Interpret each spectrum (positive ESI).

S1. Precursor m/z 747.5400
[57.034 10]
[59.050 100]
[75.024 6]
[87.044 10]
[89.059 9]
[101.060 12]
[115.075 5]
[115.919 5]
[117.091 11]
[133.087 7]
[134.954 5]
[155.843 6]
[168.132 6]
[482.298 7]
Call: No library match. Formula: undetermined. Low-mass fragments fit 117.091 C6H13O2+, 101.060 C5H9O2+, 89.059 C4H9O2+, 87.044 C4H7O2+, 59.050 C3H7O+, 57.034 C3H5O+. Retention time: 9.4 min.

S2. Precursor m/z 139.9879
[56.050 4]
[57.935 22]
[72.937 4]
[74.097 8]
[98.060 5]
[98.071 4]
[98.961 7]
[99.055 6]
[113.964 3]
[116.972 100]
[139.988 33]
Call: Probably not a sample metabolite as such: nickel adduct ion, NiC4H6N2+. Confidence 0.60. Retention time: 9.5 min.

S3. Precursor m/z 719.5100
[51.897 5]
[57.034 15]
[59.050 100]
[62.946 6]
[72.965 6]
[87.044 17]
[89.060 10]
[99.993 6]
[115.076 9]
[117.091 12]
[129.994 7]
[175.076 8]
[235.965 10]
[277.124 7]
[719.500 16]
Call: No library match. Formula: undetermined. Low-mass fragments fit 117.091 C6H13O2+, 115.076 C6H11O2+, 89.060 C4H9O2+, 87.044 C4H7O2+, 59.050 C3H7O+, 57.034 C3H5O+. Retention time: 9.4 min.

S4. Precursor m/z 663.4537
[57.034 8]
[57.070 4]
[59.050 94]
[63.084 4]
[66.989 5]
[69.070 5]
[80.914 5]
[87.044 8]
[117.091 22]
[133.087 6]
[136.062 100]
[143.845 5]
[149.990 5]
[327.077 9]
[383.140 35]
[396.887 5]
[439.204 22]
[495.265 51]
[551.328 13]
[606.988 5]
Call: Ion formula probably C42H64O4P+. A better scan would help confirm this. Confidence 0.72. Retention time: 9.4 min.
Peak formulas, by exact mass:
  551.328 C34H48O4P+ (C8H16 lost)
  495.265 C30H40O4P+ (C12H24 lost)
  439.204 C26H32O4P+
  383.140 C22H24O4P+
  327.077 C18H16O4P+
  69.070 C5H9+
  59.050 C3H7O+
  57.070 C4H9+
  57.034 C3H5O+

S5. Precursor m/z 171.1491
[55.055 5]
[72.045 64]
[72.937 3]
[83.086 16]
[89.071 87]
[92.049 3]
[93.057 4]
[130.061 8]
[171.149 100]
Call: Ion C9H19N2O+, likely [M+H]+ of C9H18N2O; structure open. Confidence 0.89. Retention time: 9.5 min.
Ranked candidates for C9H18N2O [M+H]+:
  28% 3-Cyclohexyl-1,1-dimethylurea, CN(C)C(=O)NC1CCCCC1
  72% none of these
Peak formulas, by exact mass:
  171.149 precursor
  89.071 C3H9N2O+ (C6H10 lost)
  83.086 C6H11+ (C3H8N2O lost)
  72.045 C3H6NO+ (C6H13N lost)
  55.055 C4H7+ (C5H12N2O lost)

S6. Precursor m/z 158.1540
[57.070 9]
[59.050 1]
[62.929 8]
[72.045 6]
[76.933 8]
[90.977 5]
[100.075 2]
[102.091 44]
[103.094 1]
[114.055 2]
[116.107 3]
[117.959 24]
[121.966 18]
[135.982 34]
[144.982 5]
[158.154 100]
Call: Ion C9H20NO+, likely [M+H]+ of C9H19NO; structure open. Retention time: 9.3 min.

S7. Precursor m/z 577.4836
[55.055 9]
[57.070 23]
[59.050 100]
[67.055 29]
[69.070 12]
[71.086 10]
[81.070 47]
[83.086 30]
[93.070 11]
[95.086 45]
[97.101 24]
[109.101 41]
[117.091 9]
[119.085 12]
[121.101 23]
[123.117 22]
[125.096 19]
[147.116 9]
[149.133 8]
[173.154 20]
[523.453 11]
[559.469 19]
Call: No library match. Candidate ion formulas, none certain: C36H65O5+ (92% of fragment height). If C36H65O5+: main product ions: 523.453 C36H59O2+, 173.154 C10H21O2+, 149.133 C11H17+, 147.116 C11H15+, 125.096 C8H13O+, 123.117 C9H15+, 121.101 C9H13+, 119.085 C9H11+, 117.091 C6H13O2+, 109.101 C8H13+, 97.101 C7H13+, 95.086 C7H11+, 93.070 C7H9+, 83.086 C6H11+, 81.070 C6H9+, 71.086 C5H11+, 69.070 C5H9+, 67.055 C5H7+, 59.050 C3H7O+, 57.070 C4H9+, 55.055 C4H7+. Neutral losses: 3 H2O to 523.453. Retention time: 9.4 min.

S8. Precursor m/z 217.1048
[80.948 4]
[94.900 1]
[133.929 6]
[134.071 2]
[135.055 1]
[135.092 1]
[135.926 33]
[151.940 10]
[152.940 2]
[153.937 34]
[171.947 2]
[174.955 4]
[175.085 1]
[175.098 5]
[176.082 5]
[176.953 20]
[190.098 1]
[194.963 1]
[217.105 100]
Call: Reads as inorganic or metal-containing ion. A better scan would help confirm this. Confidence 0.78. Retention time: 9.4 min.

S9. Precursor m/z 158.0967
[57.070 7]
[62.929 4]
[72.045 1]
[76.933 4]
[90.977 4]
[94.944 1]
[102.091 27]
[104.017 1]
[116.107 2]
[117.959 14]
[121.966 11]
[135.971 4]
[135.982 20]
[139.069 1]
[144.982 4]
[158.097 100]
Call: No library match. Formula: undetermined. Retention time: 9.4 min.

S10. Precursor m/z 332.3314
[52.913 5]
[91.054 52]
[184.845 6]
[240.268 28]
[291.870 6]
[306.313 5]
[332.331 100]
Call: Tentatively Benzyl-dimethyl-tetradecylammonium, CCCCCCCCCCCCCC[N+](C)(C)Cc1ccccc1 or a related isomer (C23H42N, [M]+). Likely class: Benzene and substituted derivatives. Confidence 0.60. Retention time: 9.3 min.
Ranked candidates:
  60% Benzyl-dimethyl-tetradecylammonium, CCCCCCCCCCCCCC[N+](C)(C)Cc1ccccc1 as [M]+
  5% Piptamine(antibiotic), CCCCCCCCCCCCCCCN(C)Cc1ccccc1 as [M+H]+
  4% N-benzylhexadecan-1-amine, CCCCCCCCCCCCCCCCNCc1ccccc1 as [M+H]+
  31% none of these
Peak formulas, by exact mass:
  332.331 precursor
  240.268 C16H34N+ (C7H8 lost)
  91.054 C7H7+

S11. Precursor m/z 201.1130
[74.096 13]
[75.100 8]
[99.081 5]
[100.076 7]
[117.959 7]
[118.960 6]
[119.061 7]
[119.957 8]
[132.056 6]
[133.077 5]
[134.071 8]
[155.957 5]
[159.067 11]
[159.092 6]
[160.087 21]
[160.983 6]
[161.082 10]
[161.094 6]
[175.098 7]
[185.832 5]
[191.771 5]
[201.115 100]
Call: Ion formula probably C11H13N4+. Confidence 0.64. Retention time: 9.4 min.
Peak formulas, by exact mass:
  201.115 precursor
  175.098 C9H11N4+ (C2H2 lost)
  161.094 C9H11N3+•
  161.082 C8H9N4+ (C3H4 lost)
  160.087 C9H10N3+ (C2H3N lost)
  159.092 C10H11N2+ (CH2N2 lost)
  159.067 C8H7N4+ (C3H6 lost)
  134.071 C7H8N3+ (C4H5N lost)
  133.077 C8H9N2+ (C3H4N2 lost)
  132.056 C7H6N3+ (C4H7N lost)
  119.061 C7H7N2+ (C4H6N2 lost)

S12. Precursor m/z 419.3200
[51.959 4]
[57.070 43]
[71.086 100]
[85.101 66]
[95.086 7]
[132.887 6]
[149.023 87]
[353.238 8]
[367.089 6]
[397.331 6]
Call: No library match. Candidate ion formulas, none certain: C23H47O4S+ (75% of fragment height). Low-mass fragments fit 95.086 C7H11+, 85.101 C6H13+, 71.086 C5H11+, 57.070 C4H9+. Retention time: 9.4 min.

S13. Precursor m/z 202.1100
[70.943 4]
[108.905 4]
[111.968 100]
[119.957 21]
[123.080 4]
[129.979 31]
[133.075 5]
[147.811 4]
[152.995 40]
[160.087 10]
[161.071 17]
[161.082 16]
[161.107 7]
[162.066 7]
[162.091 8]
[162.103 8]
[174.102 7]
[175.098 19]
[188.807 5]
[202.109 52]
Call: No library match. Formula: undetermined. Neutral losses: HCN to 175.098. Low-mass fragments fit 174.102 C10H12N3+, 161.107 C10H13N2+, 161.082 C8H9N4+, 160.087 C9H10N3+, 133.075 C8H9N2+. Retention time: 9.4 min.

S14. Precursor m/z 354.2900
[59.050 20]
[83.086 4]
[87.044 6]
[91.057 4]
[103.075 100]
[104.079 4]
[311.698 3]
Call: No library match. Formula: undetermined. Low-mass fragments fit 103.075 C5H11O2+, 87.044 C4H7O2+, 59.050 C3H7O+. Retention time: 9.4 min.

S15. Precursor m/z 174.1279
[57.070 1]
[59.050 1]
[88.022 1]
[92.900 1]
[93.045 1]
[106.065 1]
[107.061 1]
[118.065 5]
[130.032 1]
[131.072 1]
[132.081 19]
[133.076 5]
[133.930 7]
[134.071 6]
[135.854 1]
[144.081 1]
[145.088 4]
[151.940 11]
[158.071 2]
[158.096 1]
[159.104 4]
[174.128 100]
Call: Tentatively 2,2,4-Trimethyl-1,2-dihydroquinoline, CC1=CC(C)(C)Nc2ccccc21 (C12H15N, [M+H]+). Confidence 0.62. Retention time: 9.5 min.
Ranked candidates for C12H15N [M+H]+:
  62% 2,2,4-Trimethyl-1,2-dihydroquinoline, CC1=CC(C)(C)Nc2ccccc21
  38% none of these
Peak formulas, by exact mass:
  174.128 precursor
  159.104 C11H13N+•
  158.096 C11H12N+ (CH4 lost)
  145.088 C10H11N+•
  144.081 C10H10N+ (C2H6 lost)
  132.081 C9H10N+ (C3H6 lost)
  118.065 C8H8N+ (C4H8 lost)
  106.065 C7H8N+ (C5H8 lost)
  57.070 C4H9+ (C8H7N lost)

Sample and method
Source: Mus musculus
Instrument: Q Exactive
Preparation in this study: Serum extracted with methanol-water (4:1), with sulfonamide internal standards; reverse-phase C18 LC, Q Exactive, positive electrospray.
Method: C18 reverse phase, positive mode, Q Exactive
Extract: methanol-water (4:1)
Treatment: control (no sleep deprivation)
Health: healthy
Strain: C57BL/6N
Material: serum
Data set: ONR Primary - plasma
Repository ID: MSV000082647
